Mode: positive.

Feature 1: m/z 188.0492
84.961 | 51
88.022 | 66 <C3H6NS+>
88.953 | 92
98.006 | 16
109.064 | 65
115.971 | 16
122.963 | 41
125.018 | 108
127.034 | 56
137.988 | 19
142.043 | 999 <C5H8N3S+>
143.048 | 69
148.088 | 19
164.983 | 229
165.984 | 38
166.002 | 20
166.984 | 101
188.049 | 202 <C6H10N3O2S+ precursor>
-> Ion formula probably C6H10N3O2S+. Confidence 0.57. It comes off at 191 s.

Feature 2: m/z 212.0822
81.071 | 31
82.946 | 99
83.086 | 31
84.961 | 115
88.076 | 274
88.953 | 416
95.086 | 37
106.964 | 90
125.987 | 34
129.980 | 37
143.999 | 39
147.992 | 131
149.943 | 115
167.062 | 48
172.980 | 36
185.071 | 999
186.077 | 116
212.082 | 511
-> Ion formula probably C12H10N3O+. It comes off at 215 s.

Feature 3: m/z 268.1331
80.948 | 36
90.978 | 39
93.070 | 39
95.086 | 35
103.055 | 42 <C8H7+>
109.102 | 22
113.995 | 22
121.065 | 365 <C8H9O+>
121.102 | 25
122.069 | 47
131.049 | 999 <C9H7O+>
132.054 | 113
136.063 | 38
204.935 | 77
228.235 | 31
251.203 | 24
252.273 | 29
268.136 | 120 <C17H18NO2+ precursor>
-> Ion formula C17H18NO2+; adduct and structure open. A better scan would help confirm this. Confidence 0.93. It comes off at 225 s.

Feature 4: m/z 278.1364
80.948 | 291
84.960 | 47
90.977 | 49
91.055 | 51 <C7H7+>
105.071 | 26
117.071 | 40 <C9H9+>
124.089 | 27
149.025 | 142
204.046 | 40
213.926 | 102
218.115 | 999 <C11H17NNaO2+>
218.933 | 24
219.059 | 49
219.119 | 145
231.936 | 24
233.133 | 57
234.142 | 24
278.136 | 281 <C13H21NNaO4+ precursor>
-> Ion formula probably C13H21NNaO4+. Confidence 0.73. It comes off at 165 s.

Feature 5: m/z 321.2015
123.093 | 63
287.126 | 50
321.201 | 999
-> Ion formula C13H26N6NaO2+; adduct and structure open. This ion alone may not settle the call. It comes off at 211 s.

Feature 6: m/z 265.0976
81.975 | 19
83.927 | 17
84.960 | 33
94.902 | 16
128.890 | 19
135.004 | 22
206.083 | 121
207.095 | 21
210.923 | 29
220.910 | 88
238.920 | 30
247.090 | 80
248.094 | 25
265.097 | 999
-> Ion formula C16H13N2O2+; adduct and structure open. It comes off at 158 s.

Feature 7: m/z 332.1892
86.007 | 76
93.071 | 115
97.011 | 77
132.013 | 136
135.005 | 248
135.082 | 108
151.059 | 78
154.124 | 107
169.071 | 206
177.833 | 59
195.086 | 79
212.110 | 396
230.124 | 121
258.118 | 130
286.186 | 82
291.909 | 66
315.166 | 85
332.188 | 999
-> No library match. No formula scored well. Fragments with one fitting formula: 93.071 C7H9+. It comes off at 234 s.

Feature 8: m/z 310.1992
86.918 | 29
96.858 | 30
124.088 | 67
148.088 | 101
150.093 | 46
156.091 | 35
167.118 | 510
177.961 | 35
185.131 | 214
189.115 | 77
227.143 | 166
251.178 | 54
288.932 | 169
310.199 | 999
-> Ion formula probably C15H29NNaO4+. This ion alone may not settle the call. It comes off at 238 s.

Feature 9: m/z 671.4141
98.060 | 92 <C5H8NO+>
120.081 | 224 <C8H10N+>
126.055 | 117 <C6H8NO2+>
167.119 | 24
171.152 | 45
195.116 | 71
199.147 | 42
217.134 | 312 <C13H17N2O+>
218.139 | 20
245.129 | 205 <C14H17N2O2+>
263.143 | 53 <C19H19O+>
279.169 | 168
342.188 | 48
360.194 | 70
376.223 | 158 <C20H30N3O4+>
377.233 | 21
473.276 | 999 <C25H37N4O5+>
474.279 | 319
-> Tentatively CC(C)CC(NC(=O)C(Cc1ccccc1)NC(=O)C1CCCN1C(=O)C1CCCN1C(=O)C(NC(=O)C(N)C(C)C)C(C)C)C(=O)O or a related isomer (C35H54N6O7, [M+H]+). Likely class: Polypeptides. Confidence 0.58. It comes off at 187 s.
Chance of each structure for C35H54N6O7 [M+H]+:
  58% CC(C)CC(NC(=O)C(Cc1ccccc1)NC(=O)C1CCCN1C(=O)C1CCCN1C(=O)C(NC(=O)C(N)C(C)C)C(C)C)C(=O)O
  5% CCC(C)C(NC(=O)C(Cc1ccccc1)NC(=O)C1CCCN1C(=O)C1CCCN1C(=O)C(NC(=O)C(N)C(C)C)C(C)C)C(=O)O (in silico)
  37% other

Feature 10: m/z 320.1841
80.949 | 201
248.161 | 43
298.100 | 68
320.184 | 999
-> Ion formula probably C16H27NNaO4+. It comes off at 252 s.

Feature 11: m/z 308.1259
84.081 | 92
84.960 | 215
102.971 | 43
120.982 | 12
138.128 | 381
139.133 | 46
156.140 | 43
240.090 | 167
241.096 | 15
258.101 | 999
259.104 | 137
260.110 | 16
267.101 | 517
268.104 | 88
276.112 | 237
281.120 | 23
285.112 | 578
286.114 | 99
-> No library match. No formula scored well. Fragments with one fitting formula: 138.128 C9H16N+, 84.081 C5H10N+. It comes off at 172 s.

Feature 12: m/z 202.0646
84.960 | 43
100.022 | 31 <C4H6NS+>
114.037 | 52 <C5H8NS+>
127.033 | 42 <C5H7N2S+>
128.040 | 654
129.043 | 25
129.048 | 28 <C5H9N2S+>
139.032 | 90 <C6H7N2S+>
139.982 | 42
141.048 | 603 <C6H9N2S+>
142.052 | 49
156.059 | 211 <C6H10N3S+>
157.043 | 50 <C6H9N2OS+>
162.007 | 42
167.028 | 60 <C7H7N2OS+>
185.038 | 424 <C7H9N2O2S+>
186.041 | 36
202.064 | 999 <C7H12N3O2S+ precursor>
-> [M+H]+ of C7H11N3O2S; best candidate, uncertain: Ovothiol A, Cn1cnc(S)c1CC(N)C(=O)O. Likely class: Carboxylic acids and derivatives. Confidence 0.54. It comes off at 187 s.
Chance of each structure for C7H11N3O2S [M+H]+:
  54% Ovothiol A, Cn1cnc(S)c1CC(N)C(=O)O
  9% Cn1cnc(CC(N)C(=O)O)c1S
  5% Cn1c(CC(N)C(=O)O)c[nH]c1=S
  32% other

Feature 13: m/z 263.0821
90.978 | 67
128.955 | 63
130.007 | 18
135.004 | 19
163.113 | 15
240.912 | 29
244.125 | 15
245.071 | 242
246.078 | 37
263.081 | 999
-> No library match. Ranked ion formulas (unconfirmed): C16H11N2O2+ 0.90. Top candidate: [M+H]+ of C16H10N2O2. Losses from the precursor: H2O to 245.071. It comes off at 201 s.

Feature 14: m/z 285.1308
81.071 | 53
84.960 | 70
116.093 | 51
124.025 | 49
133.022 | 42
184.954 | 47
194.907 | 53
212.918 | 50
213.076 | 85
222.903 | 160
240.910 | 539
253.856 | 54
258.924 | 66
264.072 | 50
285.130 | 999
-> Reads as inorganic or metal-containing ion. Confidence 0.80. It comes off at 198 s.

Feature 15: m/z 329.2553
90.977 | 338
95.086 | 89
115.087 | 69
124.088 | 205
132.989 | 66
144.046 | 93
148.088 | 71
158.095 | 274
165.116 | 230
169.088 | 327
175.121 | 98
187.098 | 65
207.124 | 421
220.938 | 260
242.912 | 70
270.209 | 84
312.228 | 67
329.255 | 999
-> Ion formula C16H33N4O3+; adduct and structure open. A better scan would help confirm this. It comes off at 217 s.

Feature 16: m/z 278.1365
80.948 | 137
84.960 | 9
90.978 | 16
91.055 | 14 <C7H7+>
105.071 | 7
106.908 | 7
117.071 | 10
136.113 | 15 <C9H14N+>
149.024 | 49 <C8H5O3+>
191.088 | 8
195.151 | 12
213.926 | 10
216.145 | 8
218.115 | 84 <C11H17NNaO2+>
233.136 | 7
235.174 | 9
257.109 | 11
278.136 | 999 <C13H21NNaO4+ precursor>
-> Ion formula probably C13H21NNaO4+. Confidence 0.61. It comes off at 231 s.

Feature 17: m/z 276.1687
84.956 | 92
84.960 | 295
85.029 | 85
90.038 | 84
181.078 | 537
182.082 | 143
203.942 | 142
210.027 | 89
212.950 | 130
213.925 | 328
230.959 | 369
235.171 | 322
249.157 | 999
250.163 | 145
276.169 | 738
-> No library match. No formula scored well. Losses from the precursor: HCN to 249.157. Fragments with one fitting formula: 85.029 C4H5O2+. It comes off at 163 s.

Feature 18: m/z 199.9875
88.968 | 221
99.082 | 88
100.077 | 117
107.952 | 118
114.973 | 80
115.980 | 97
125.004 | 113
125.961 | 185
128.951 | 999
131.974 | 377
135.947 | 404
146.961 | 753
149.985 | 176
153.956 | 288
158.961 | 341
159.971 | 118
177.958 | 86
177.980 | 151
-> Reads as inorganic or metal-containing ion. Confidence 0.80. It comes off at 215 s.

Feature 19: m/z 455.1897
91.054 | 277 <C7H7+>
94.981 | 25
105.070 | 502 <C8H9+>
118.048 | 27
133.101 | 932 <C10H13+>
134.106 | 108
275.128 | 60
335.146 | 214 <C16H24NaO6+>
336.153 | 39
395.168 | 744 <C18H28NaO8+>
396.173 | 228
433.022 | 29
455.190 | 999 <C20H32NaO10+ precursor>
-> Likely formula C20H32O10 ([M+Na]+, ion C20H32NaO10+). Confidence 0.73. It comes off at 252 s.

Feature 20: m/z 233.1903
161.096 | 6 <C11H13O+>
210.954 | 5
217.159 | 115 <C15H21O+>
218.162 | 23
233.190 | 999 <C16H25O+ precursor>
-> Likely formula C16H24O ([M+H]+, ion C16H25O+). Confidence 0.81. It comes off at 188 s.
Chance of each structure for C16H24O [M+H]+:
  11% 1-(3,5-ditert-butylphenyl)ethanone, CC(=O)c1cc(C(C)(C)C)cc(C(C)(C)C)c1
  4% p-Octylacetophenone, CCCCCCCCc1ccc(C(C)=O)cc1
  85% other

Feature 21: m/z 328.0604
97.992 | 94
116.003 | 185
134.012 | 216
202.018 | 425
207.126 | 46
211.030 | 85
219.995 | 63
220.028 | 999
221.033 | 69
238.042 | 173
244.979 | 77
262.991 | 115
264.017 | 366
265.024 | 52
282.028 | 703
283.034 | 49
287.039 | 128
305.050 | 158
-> Probably not a sample metabolite as such: calcium adduct ion, CaC14H17O5Na+. Confidence 0.57. It comes off at 152 s.

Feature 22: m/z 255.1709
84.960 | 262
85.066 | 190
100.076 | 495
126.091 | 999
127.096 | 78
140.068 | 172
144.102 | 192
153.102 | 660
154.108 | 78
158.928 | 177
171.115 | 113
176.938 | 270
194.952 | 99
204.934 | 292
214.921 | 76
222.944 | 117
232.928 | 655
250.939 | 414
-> Ion formula probably C16H24NaO+. This ion alone may not settle the call. Some main peaks are unassigned, so the spectrum may be mixed. It comes off at 217 s.

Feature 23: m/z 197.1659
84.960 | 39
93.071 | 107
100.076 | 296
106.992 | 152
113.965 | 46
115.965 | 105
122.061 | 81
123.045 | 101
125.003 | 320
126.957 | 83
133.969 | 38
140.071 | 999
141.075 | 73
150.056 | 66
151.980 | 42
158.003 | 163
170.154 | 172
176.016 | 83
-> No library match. No formula scored well. Losses from the precursor: HCN to 170.154. Fragments with one fitting formula: 170.154 C10H20NO+, 100.076 C5H10NO+, 93.071 C7H9+. It comes off at 203 s.

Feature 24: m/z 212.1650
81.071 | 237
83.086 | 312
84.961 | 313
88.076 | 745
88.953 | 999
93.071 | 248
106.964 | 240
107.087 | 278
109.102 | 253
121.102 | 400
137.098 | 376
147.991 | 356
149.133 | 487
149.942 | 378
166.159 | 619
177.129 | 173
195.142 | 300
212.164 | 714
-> Ion formula C12H22NO2+; adduct and structure open. This ion alone may not settle the call. It comes off at 202 s.

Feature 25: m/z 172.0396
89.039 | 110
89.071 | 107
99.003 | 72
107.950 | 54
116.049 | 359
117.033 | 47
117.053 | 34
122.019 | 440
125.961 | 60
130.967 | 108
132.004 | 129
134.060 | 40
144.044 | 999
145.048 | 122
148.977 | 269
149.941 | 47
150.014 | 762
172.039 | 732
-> Ion formula probably C10H6NO2+. The call may need more than this one scan. It comes off at 151 s.

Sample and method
Organism or sample type: Zea mays with Bacillus subtilis
Mass spectrometer: Q-Exactive
Preparation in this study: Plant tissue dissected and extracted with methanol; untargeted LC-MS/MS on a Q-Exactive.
Extract: methanol
Treatment: Bacillus subtilis inoculation
Material: corn plant tissue
Project: Corn-Bacillus Interaction V
Keywords: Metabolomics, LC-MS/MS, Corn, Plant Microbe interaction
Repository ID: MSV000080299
